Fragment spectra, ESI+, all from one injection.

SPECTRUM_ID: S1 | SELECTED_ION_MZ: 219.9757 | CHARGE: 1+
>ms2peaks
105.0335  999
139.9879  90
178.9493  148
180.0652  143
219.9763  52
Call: Candidate ion formulas, none certain: C8H8Cl2NS+ 0.11. RT 3.0 min.

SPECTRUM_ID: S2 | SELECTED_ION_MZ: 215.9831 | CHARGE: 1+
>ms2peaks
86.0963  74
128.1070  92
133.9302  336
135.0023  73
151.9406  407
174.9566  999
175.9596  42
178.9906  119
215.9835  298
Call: Reads as inorganic or metal-containing ion. RT 3.1 min.

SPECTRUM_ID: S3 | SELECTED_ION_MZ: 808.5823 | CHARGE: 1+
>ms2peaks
81.0700  63 = C6H9+
86.0965  472 = C5H12N+
95.0856  73 = C7H11+
146.9817  999 = C2H5NaO4P+
188.0085  115 = C4H8NNaO4P+
603.5345  125
604.5399  42
625.5158  456
626.5120  183
749.5087  458 = C41H75NaO8P+ (C3H9N lost)
750.5067  199 = C40H74NNaO8P+ (C4H10 lost)
808.5832  507 = precursor
Call: Ion formula C44H84NNaO8P+; adduct and structure open. RT 2.4 min.

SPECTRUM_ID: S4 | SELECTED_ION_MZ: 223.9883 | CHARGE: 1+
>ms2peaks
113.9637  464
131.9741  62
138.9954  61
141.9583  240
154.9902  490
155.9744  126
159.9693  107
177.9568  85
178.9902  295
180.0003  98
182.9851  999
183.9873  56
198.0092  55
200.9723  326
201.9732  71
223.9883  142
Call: Reads as inorganic or metal-containing ion. RT 2.8 min.

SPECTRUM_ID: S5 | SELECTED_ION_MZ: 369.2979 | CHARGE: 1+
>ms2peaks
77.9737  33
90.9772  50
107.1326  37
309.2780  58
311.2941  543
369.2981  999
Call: Candidate ion formulas, none certain: C22H41O4+ 0.27. Losses from the precursor: C2H4O2 to 309.2780. RT 2.7 min.

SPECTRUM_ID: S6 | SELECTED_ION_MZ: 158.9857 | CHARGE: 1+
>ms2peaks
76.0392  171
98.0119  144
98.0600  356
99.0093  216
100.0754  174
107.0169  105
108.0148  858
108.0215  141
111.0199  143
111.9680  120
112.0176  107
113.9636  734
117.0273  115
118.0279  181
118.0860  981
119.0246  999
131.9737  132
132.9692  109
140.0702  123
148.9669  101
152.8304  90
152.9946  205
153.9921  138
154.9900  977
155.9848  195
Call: Losses from the precursor: CH3NO to 113.9636. RT 2.2 min.

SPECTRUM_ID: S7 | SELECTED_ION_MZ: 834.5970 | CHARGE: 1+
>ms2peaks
81.0698  77 = C6H9+
86.0208  63
86.0964  682 = C5H12N+
95.0863  108 = C7H11+
146.0410  78
146.9820  999
184.0731  144 = C5H15NO4P+
188.0077  66
246.2418  69 = C14H32NO2+
322.1639  66 = C17H24NO5+
607.1262  71
639.5916  68 = C40H79O5+
651.5266  349
652.6112  499
775.5256  105 = C45H76O8P+ (C3H9N lost)
776.6086  489 = C47H85O6P+•
834.5983  339 = precursor
Call: Ion formula probably C48H85NO8P+. This ion alone may not settle the call. RT 2.6 min.

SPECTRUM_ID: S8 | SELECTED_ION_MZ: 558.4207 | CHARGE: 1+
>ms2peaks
115.0752  66 = C6H11O2+
117.0909  999 = C6H13O2+
165.0671  51
175.1323  457 = C9H19O3+
233.1746  232 = C12H25O4+
308.1203  49
Call: [M+NH4]+ of C27H56O10; best candidate, uncertain: PPG (9), CC(O)COC(C)COC(C)COC(C)COC(C)COC(C)COC(C)COC(C)COC(C)CO. Likely class: Organooxygen compounds. RT 1.8 min.
Chance of each structure for C27H56O10 [M+NH4]+: PPG (9), CC(O)COC(C)COC(C)COC(C)COC(C)COC(C)COC(C)COC(C)COC(C)CO: 66%; something else: 34%

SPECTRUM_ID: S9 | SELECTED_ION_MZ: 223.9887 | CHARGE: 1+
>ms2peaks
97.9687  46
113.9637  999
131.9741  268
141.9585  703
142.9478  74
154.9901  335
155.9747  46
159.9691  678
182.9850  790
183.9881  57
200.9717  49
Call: Reads as inorganic or metal-containing ion. RT 1.4 min.

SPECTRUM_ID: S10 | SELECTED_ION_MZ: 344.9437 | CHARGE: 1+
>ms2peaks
232.9173  41 = C8H4BrClF+
234.8942  51
236.9105  63
252.9062  49
253.8841  46
257.9107  170 = C9H3BrClFN+ (C3H5NO2 lost)
259.9272  154 = C9H5BrClFN+ (C3H3NO2 lost)
262.8869  64
262.9109  47
275.9213  56
280.9015  166
285.9050  210
298.9368  130 = C11H6BrClFN2+ (CH2O2 lost)
303.9160  999 = C10H5BrClFNO2+ (C2H3N lost)
304.9180  353
326.9333  121 = C12H6BrClFN2O+ (H2O lost)
344.9453  214 = precursor
Call: Ion formula probably C12H8BrClFN2O2+. Likely class: Diazines. RT 2.9 min.

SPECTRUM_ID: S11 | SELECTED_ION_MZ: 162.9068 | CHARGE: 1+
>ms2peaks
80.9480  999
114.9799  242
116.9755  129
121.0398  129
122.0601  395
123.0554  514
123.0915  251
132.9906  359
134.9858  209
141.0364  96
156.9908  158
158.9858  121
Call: No confident match or formula. RT 2.3 min.

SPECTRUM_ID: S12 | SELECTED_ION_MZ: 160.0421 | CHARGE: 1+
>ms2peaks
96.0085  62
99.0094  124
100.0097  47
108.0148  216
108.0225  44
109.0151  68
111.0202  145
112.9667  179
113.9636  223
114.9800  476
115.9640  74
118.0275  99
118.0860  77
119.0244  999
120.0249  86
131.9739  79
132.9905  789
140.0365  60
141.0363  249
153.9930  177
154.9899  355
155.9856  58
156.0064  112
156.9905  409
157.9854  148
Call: Not annotated. RT 3.0 min.

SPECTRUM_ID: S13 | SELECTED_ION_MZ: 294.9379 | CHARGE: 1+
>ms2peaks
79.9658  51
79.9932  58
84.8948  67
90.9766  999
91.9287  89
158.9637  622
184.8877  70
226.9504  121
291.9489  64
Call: Reads as inorganic or metal-containing ion. RT 2.8 min.

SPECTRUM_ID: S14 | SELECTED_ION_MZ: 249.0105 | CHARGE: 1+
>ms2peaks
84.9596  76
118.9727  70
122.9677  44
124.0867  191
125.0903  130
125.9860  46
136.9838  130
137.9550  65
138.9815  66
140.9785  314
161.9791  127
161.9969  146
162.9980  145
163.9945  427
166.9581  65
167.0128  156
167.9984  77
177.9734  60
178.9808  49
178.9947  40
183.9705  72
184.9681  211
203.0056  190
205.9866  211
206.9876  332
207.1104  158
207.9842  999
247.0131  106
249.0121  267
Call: Losses from the precursor: CH2O2 to 203.0056. RT 3.0 min.

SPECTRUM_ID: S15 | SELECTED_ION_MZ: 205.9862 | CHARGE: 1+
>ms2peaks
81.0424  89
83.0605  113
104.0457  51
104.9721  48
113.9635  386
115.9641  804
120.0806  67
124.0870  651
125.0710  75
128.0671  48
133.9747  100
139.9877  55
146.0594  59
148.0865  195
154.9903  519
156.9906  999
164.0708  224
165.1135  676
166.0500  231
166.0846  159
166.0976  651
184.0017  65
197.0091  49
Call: No confident match or formula. RT 2.1 min.

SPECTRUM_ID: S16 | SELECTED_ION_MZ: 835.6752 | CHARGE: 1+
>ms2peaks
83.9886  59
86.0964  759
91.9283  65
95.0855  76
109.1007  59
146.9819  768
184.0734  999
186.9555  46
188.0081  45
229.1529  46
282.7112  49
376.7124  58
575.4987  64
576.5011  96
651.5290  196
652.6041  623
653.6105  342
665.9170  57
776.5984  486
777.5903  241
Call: No confident match or formula. RT 2.4 min.

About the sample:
Acquired on: Q Exactive
Study design: Rat plasma and urine were profiled by untargeted LC-MS/MS to study gut microbiome metabolites that are cleared by renal organic anion transporters. The runs include plasma and urine samples from rats, blanks, standard mixes, resuspension solvent and wash runs.
Run type: blank
Method: C18 RP-UHPLC, Q Exactive, positive mode
Repository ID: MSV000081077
